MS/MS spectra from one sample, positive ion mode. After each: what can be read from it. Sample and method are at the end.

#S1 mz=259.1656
81.070;1 "C6H9+" / 82.065;1 / 84.044;1 "C4H6NO+" / 84.081;4 "C5H10N+" / 86.097;5 "C5H12N+" / 93.070;2 "C7H9+" / 95.086;1 "C7H11+" / 96.045;1 "C5H6NO+" / 98.060;1 "C5H8NO+" / 101.060;1 "C5H9O2+" / 109.065;1 "C7H9O+" / 112.076;7 "C6H10NO+" / 114.055;8 "C5H8NO2+" / 116.071;1 "C5H10NO2+" / 120.081;2 "C8H10N+" / 129.102;3 "C6H13N2O+" / 130.086;1 "C6H12NO2+" / 134.096;1 "C9H12N+" / 137.060;1 "C8H9O2+" / 138.055;2 "C7H8NO2+" / 138.091;1 "C8H12NO+" / 146.027;3 / 152.107;1 "C9H14NO+" / 154.086;3 "C8H12NO2+" / 162.092;2 "C10H12NO+" / 170.118;2 "C9H16NO2+" / 172.097;3 "C8H14NO3+" / 180.102;3 "C10H14NO2+" / 198.113;25 "C10H16NO3+" / 200.115;2 / 213.069;1 / 216.125;7 / 241.118;1 / 241.134;1 / 244.105;2 / 259.165;100 "C12H23N2O4+ (precursor)"
Assignment: Best ion formula, uncertain: C12H23N2O4+. Retention 0.7 min.

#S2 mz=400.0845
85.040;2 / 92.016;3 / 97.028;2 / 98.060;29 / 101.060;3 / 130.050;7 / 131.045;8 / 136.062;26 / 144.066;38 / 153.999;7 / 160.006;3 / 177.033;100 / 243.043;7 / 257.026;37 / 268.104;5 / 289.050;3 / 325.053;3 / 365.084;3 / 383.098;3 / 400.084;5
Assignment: By mass alone: 144.066 C6H10NO3+, 136.062 C5H6N5+, 130.050 C5H8NO3+, 98.060 C5H8NO+. Possible markers: 136.062 (protonated adenine). Ranked ion formulas (unconfirmed): C12H22N3O8S2+ (86% of fragment height). Retention 1.0 min.

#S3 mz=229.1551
84.081;1 / 86.097;31 "C5H12N+" / 116.071;57 "C5H10NO2+" / 124.076;2 / 142.086;13 "C7H12NO2+" / 170.081;1 / 229.155;100 "C11H21N2O3+ (precursor)"
Assignment: [M+H]+ of C11H20N2O3; a weak lead is H-Ile-Pro-OH, CCC(C)C(N)C(=O)N1CCCC1C(=O)O or something close to it. Likely class: Carboxylic acids and derivatives. Retention 0.7 min.
Candidates for C11H20N2O3 [M+H]+, with the chance of each: H-Ile-Pro-OH, CCC(C)C(N)C(=O)N1CCCC1C(=O)O 18%; Leucylproline, CC(C)CC(N)C(=O)N1CCCC1C(=O)O 14%; none of these 68%

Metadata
Source given for the study: environmental samples
Instrument: Q Exactive
Study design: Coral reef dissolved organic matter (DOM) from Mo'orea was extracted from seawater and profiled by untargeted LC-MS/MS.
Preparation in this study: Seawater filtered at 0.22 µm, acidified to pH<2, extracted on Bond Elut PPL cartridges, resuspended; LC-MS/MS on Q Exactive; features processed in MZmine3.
Material: seawater DOM (PPL extract)
Method: Q Exactive LC-MS/MS, PPL extract
Setting: coral reef, Mo'orea
Title: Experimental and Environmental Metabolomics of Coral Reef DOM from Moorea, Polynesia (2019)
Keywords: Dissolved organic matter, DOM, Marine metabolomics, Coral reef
